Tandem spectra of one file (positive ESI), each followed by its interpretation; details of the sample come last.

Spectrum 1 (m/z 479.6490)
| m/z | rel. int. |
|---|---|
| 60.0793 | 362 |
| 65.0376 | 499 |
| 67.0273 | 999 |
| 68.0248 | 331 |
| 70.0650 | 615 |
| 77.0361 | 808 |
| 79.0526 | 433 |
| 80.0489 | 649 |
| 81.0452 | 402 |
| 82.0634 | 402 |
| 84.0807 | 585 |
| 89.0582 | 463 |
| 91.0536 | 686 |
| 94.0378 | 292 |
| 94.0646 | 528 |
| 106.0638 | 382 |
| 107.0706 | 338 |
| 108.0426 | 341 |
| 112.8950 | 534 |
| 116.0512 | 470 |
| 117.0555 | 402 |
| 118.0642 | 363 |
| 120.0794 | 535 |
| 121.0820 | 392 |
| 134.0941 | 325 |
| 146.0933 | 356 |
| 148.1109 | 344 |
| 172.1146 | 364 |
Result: Fragments with one fitting formula: 107.0706 C4H11O3+, 84.0807 C5H10N+, 81.0452 C4H5N2+, 70.0650 C4H8N+, 68.0248 C2H2N3+. Often a marker: 84.0807 (lysine or pipecolate immonium), 70.0650 (proline immonium); isomers are possible. Observed at 65 s.

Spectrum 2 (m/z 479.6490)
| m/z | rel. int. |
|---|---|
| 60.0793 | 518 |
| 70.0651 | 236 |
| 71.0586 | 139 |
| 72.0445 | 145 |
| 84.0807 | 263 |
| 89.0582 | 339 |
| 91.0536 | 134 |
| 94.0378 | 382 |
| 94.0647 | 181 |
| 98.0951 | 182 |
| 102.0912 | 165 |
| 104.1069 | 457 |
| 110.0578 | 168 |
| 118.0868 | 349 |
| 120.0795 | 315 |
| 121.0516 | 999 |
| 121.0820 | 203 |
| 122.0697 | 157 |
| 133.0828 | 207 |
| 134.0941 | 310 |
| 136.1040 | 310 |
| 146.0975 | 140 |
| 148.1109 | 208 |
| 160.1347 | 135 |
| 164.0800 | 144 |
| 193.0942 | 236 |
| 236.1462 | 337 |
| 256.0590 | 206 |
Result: Fragments with one fitting formula: 118.0868 C5H12NO2+, 104.1069 C5H14NO+, 102.0912 C5H12NO+, 84.0807 C5H10N+, 72.0445 C3H6NO+, 70.0651 C4H8N+. Often a marker: 104.1069 (choline), 84.0807 (lysine or pipecolate immonium), 70.0651 (proline immonium); isomers are possible. Observed at 66 s.

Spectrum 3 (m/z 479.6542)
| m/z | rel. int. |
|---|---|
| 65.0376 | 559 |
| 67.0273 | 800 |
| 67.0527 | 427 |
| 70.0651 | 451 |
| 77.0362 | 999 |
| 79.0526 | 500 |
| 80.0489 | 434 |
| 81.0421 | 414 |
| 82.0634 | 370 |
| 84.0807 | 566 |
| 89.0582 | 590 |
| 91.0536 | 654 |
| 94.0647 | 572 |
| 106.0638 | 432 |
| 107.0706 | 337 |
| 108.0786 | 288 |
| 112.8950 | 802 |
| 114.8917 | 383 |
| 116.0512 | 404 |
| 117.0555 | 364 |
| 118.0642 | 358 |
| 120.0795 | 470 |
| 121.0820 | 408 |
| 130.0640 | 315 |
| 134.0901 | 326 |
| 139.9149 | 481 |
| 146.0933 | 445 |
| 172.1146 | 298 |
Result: Fragments with one fitting formula: 107.0706 C4H11O3+, 84.0807 C5H10N+, 70.0651 C4H8N+. Often a marker: 84.0807 (lysine or pipecolate immonium), 70.0651 (proline immonium); isomers are possible. Observed at 66 s.

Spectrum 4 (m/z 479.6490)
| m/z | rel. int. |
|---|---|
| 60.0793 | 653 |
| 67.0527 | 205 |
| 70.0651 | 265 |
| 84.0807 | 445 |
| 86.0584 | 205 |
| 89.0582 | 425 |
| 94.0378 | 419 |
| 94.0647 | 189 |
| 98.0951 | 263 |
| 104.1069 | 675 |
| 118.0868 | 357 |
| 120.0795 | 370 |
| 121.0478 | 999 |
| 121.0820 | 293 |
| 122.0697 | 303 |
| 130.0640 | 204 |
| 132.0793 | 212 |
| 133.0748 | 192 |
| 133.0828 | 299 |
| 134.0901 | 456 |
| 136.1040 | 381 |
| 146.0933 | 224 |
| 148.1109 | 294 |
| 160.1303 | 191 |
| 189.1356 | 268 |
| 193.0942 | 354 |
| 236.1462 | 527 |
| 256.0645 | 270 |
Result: Fragments with one fitting formula: 118.0868 C5H12NO2+, 104.1069 C5H14NO+, 84.0807 C5H10N+, 70.0651 C4H8N+. Often a marker: 104.1069 (choline), 84.0807 (lysine or pipecolate immonium), 70.0651 (proline immonium); isomers are possible. Observed at 66 s.

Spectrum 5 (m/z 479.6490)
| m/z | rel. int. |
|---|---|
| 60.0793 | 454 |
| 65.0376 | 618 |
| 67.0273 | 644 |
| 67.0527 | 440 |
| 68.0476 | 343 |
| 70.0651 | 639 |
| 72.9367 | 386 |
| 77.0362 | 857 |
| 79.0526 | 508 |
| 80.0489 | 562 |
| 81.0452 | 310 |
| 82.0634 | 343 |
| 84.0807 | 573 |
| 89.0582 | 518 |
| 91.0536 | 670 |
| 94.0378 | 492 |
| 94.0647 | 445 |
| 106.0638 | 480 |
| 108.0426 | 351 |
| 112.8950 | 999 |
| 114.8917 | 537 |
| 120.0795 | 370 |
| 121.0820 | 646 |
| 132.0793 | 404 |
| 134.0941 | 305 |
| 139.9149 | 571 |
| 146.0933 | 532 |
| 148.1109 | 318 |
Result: Fragments with one fitting formula: 84.0807 C5H10N+, 81.0452 C4H5N2+, 70.0651 C4H8N+. Often a marker: 84.0807 (lysine or pipecolate immonium), 70.0651 (proline immonium); isomers are possible. Observed at 66 s.

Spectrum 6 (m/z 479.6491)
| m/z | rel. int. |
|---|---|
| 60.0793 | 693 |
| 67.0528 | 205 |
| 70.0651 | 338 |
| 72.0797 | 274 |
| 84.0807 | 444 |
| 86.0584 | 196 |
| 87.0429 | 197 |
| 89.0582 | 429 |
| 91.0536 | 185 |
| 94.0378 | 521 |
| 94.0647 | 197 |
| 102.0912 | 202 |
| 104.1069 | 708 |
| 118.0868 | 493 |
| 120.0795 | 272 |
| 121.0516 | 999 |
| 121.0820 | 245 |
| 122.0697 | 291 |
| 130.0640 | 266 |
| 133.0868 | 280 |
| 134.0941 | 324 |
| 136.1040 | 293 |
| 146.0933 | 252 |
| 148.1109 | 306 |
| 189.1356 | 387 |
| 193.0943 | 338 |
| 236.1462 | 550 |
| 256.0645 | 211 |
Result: Fragments with one fitting formula: 118.0868 C5H12NO2+, 104.1069 C5H14NO+, 102.0912 C5H12NO+, 84.0807 C5H10N+, 70.0651 C4H8N+. Often a marker: 104.1069 (choline), 84.0807 (lysine or pipecolate immonium), 70.0651 (proline immonium); isomers are possible. Observed at 67 s.

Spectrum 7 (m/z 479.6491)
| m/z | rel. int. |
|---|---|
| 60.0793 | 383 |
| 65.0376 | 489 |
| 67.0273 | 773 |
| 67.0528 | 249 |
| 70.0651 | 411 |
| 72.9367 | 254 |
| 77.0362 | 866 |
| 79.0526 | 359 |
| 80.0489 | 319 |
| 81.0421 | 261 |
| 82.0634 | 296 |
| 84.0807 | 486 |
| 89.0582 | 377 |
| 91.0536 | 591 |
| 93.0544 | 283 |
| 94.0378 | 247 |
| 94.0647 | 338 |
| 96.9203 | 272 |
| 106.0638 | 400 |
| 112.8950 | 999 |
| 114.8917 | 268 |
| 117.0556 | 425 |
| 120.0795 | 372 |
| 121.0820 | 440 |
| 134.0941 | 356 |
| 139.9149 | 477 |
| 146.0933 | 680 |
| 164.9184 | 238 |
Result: Fragments with one fitting formula: 93.0544 C3H9O3+, 84.0807 C5H10N+, 70.0651 C4H8N+. Often a marker: 84.0807 (lysine or pipecolate immonium), 70.0651 (proline immonium); isomers are possible. Observed at 67 s.

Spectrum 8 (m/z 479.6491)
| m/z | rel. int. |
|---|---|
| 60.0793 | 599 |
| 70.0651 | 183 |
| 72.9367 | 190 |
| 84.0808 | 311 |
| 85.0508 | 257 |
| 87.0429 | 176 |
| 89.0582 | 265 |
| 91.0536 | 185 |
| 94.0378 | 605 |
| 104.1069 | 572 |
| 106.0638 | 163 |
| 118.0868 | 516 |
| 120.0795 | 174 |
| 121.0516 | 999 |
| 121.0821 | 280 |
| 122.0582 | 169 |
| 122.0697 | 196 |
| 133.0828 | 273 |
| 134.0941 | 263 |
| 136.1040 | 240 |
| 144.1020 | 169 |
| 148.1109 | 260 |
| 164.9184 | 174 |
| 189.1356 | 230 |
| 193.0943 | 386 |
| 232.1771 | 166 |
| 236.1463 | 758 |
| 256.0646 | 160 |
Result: Fragments with one fitting formula: 144.1020 C7H14NO2+, 118.0868 C5H12NO2+, 104.1069 C5H14NO+, 84.0808 C5H10N+, 70.0651 C4H8N+. Often a marker: 104.1069 (choline), 84.0808 (lysine or pipecolate immonium), 70.0651 (proline immonium); isomers are possible. Observed at 67 s.

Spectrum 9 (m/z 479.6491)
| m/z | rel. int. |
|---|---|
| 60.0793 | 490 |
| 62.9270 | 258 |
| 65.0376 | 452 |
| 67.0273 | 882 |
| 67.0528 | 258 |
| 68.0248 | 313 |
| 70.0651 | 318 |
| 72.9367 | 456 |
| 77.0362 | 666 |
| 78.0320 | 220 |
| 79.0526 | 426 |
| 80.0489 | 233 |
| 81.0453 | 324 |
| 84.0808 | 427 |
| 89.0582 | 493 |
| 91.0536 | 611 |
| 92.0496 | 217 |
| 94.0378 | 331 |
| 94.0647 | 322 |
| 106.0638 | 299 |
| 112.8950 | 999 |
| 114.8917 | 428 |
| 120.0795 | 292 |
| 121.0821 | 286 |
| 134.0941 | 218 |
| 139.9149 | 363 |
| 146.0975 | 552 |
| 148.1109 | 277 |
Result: Fragments with one fitting formula: 92.0496 C6H6N+, 84.0808 C5H10N+, 81.0453 C4H5N2+, 70.0651 C4H8N+, 68.0248 C2H2N3+. Often a marker: 84.0808 (lysine or pipecolate immonium), 70.0651 (proline immonium); isomers are possible. Observed at 67 s.

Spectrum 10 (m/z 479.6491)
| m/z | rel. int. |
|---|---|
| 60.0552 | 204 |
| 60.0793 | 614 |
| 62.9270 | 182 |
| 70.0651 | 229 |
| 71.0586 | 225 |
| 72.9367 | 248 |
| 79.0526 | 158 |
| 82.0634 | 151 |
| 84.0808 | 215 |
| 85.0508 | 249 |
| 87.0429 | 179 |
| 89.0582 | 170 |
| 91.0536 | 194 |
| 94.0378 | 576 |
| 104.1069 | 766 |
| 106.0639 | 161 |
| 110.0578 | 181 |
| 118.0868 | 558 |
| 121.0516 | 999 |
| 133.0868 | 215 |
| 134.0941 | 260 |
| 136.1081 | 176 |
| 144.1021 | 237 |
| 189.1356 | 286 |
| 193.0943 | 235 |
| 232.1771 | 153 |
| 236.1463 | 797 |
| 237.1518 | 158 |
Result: Fragments with one fitting formula: 144.1021 C7H14NO2+, 118.0868 C5H12NO2+, 104.1069 C5H14NO+, 84.0808 C5H10N+, 70.0651 C4H8N+. Often a marker: 104.1069 (choline), 84.0808 (lysine or pipecolate immonium), 70.0651 (proline immonium); isomers are possible. Observed at 68 s.

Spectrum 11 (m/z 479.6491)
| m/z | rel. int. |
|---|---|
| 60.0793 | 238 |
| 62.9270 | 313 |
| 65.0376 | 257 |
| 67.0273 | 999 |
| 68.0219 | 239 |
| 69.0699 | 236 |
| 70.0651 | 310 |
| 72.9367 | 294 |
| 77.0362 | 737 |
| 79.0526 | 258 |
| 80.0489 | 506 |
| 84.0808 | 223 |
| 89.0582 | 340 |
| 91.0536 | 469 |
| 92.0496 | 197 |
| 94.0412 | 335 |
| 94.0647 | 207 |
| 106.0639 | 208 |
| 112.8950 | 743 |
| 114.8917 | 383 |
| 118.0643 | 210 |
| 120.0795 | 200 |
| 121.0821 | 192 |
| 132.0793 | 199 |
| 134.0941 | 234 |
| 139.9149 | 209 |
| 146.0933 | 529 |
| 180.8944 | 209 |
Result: Fragments with one fitting formula: 92.0496 C6H6N+, 84.0808 C5H10N+, 70.0651 C4H8N+, 69.0699 C5H9+. Often a marker: 84.0808 (lysine or pipecolate immonium), 70.0651 (proline immonium); isomers are possible. Observed at 68 s.

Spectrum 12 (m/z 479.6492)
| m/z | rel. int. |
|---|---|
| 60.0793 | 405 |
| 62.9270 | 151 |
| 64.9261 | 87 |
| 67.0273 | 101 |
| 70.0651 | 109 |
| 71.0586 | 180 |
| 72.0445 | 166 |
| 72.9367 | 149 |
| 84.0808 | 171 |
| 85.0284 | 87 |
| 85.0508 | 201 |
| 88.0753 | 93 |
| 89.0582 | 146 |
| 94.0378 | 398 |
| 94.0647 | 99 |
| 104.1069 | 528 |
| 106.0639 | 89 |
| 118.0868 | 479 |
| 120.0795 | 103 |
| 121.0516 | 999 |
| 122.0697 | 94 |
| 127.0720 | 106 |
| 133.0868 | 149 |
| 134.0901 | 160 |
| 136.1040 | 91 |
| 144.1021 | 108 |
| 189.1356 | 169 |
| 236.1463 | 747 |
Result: Fragments with one fitting formula: 144.1021 C7H14NO2+, 118.0868 C5H12NO2+, 104.1069 C5H14NO+, 85.0284 C4H5O2+, 84.0808 C5H10N+, 72.0445 C3H6NO+, 70.0651 C4H8N+. Often a marker: 104.1069 (choline), 84.0808 (lysine or pipecolate immonium); isomers are possible. Observed at 68 s.

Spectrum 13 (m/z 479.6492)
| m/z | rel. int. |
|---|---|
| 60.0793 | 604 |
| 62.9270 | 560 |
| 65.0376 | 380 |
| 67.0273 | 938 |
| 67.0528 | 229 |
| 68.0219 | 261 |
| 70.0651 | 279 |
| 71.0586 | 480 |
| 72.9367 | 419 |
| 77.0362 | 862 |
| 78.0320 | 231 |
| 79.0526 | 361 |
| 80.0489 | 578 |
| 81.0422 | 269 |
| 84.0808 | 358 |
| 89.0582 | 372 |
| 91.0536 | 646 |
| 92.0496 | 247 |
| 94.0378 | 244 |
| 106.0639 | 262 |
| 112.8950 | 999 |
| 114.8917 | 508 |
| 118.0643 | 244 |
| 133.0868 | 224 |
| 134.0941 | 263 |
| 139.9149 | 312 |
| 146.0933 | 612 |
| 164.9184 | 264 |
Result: Fragments with one fitting formula: 92.0496 C6H6N+, 84.0808 C5H10N+, 70.0651 C4H8N+. Often a marker: 84.0808 (lysine or pipecolate immonium), 70.0651 (proline immonium); isomers are possible. Observed at 68 s.

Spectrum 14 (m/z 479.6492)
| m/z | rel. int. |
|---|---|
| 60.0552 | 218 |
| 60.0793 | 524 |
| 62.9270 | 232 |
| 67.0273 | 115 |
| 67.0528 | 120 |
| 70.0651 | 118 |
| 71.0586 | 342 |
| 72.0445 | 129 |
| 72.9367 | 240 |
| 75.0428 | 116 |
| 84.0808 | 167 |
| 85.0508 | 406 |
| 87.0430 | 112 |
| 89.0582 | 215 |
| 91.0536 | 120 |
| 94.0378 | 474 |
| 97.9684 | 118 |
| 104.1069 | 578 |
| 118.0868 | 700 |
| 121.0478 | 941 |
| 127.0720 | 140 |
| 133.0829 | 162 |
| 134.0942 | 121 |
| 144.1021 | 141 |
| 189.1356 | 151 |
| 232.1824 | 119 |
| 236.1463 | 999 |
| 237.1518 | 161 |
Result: Fragments with one fitting formula: 144.1021 C7H14NO2+, 104.1069 C5H14NO+, 84.0808 C5H10N+, 72.0445 C3H6NO+, 70.0651 C4H8N+. Often a marker: 104.1069 (choline), 84.0808 (lysine or pipecolate immonium); isomers are possible. Observed at 69 s.

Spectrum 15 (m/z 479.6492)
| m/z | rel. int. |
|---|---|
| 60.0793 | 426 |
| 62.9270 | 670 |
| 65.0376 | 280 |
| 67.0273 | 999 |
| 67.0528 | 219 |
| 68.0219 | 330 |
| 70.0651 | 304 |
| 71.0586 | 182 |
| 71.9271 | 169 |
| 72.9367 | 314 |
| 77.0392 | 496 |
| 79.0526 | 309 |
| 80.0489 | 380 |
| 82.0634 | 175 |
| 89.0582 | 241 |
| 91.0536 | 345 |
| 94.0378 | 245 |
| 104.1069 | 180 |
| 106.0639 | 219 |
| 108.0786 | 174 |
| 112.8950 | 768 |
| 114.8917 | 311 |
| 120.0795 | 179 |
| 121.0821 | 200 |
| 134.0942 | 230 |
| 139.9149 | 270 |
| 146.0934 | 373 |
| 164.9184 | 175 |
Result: Fragments with one fitting formula: 104.1069 C5H14NO+, 70.0651 C4H8N+. Often a marker: 104.1069 (choline), 70.0651 (proline immonium); isomers are possible. Observed at 69 s.

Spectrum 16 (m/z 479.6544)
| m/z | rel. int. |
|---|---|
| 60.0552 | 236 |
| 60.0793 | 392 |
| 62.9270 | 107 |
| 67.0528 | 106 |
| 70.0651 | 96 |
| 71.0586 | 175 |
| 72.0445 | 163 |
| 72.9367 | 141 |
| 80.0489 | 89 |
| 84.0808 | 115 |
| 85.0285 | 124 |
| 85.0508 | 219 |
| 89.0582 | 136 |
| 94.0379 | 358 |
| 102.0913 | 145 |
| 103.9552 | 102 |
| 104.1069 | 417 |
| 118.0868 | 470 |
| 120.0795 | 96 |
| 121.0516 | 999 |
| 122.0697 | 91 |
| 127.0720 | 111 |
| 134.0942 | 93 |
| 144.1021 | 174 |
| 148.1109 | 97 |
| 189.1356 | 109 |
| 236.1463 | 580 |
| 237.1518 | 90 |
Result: Fragments with one fitting formula: 144.1021 C7H14NO2+, 104.1069 C5H14NO+, 102.0913 C5H12NO+, 85.0285 C4H5O2+, 84.0808 C5H10N+, 72.0445 C3H6NO+, 70.0651 C4H8N+. Often a marker: 104.1069 (choline); isomers are possible. Observed at 69 s.

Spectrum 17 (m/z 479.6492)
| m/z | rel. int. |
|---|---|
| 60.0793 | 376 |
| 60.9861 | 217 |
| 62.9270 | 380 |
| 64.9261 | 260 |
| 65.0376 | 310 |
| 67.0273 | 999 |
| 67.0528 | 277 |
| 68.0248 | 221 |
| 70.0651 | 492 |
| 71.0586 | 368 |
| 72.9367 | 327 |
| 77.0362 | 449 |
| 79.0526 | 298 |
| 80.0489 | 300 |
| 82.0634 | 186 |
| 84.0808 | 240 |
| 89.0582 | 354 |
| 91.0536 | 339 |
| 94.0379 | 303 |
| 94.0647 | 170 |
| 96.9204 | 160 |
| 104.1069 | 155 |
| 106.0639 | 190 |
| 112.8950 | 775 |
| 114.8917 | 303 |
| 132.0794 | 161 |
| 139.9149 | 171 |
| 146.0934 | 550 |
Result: Fragments with one fitting formula: 104.1069 C5H14NO+, 84.0808 C5H10N+, 70.0651 C4H8N+, 68.0248 C2H2N3+. Often a marker: 104.1069 (choline), 84.0808 (lysine or pipecolate immonium), 70.0651 (proline immonium); isomers are possible. Observed at 69 s.

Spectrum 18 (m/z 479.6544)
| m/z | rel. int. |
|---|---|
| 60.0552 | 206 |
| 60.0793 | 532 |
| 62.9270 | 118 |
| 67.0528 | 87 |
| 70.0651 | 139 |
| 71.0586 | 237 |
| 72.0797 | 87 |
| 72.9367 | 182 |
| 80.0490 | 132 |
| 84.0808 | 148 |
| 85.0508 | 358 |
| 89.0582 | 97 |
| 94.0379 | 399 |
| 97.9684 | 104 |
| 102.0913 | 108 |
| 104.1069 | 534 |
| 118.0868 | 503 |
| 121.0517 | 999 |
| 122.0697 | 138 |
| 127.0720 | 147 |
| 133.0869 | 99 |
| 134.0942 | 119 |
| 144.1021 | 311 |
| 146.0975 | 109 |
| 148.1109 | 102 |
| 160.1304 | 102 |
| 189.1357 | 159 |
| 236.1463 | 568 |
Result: Fragments with one fitting formula: 144.1021 C7H14NO2+, 104.1069 C5H14NO+, 102.0913 C5H12NO+, 84.0808 C5H10N+, 70.0651 C4H8N+. Often a marker: 104.1069 (choline); isomers are possible. Observed at 70 s.

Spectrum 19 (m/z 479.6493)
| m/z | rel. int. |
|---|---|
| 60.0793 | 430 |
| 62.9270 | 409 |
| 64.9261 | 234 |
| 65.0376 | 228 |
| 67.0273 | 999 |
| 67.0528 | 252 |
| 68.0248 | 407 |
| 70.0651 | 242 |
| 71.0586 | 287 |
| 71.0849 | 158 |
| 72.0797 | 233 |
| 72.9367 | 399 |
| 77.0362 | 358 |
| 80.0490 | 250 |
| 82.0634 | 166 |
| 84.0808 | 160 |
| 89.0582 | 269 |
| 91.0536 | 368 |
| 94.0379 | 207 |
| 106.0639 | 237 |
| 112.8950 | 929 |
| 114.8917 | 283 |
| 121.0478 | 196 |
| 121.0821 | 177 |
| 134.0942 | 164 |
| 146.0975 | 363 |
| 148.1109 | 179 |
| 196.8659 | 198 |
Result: Fragments with one fitting formula: 84.0808 C5H10N+, 70.0651 C4H8N+, 68.0248 C2H2N3+. Often a marker: 84.0808 (lysine or pipecolate immonium), 70.0651 (proline immonium); isomers are possible. Observed at 70 s.

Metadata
Organism listed for the study: Water
Preparation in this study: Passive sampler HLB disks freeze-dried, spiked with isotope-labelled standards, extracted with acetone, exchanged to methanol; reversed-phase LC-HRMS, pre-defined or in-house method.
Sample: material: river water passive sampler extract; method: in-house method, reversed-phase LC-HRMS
